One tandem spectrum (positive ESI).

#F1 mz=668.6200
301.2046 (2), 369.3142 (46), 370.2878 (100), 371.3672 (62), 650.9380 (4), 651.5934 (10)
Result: Best ion formula, uncertain: C41H82NO5+. This scan alone may not settle the call. Much of the strong signal is not assigned to this ion. RT = 28.4 min

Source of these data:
Organism or sample type: Homo sapiens
Acquired on: LTQ Velos ETD
Sample: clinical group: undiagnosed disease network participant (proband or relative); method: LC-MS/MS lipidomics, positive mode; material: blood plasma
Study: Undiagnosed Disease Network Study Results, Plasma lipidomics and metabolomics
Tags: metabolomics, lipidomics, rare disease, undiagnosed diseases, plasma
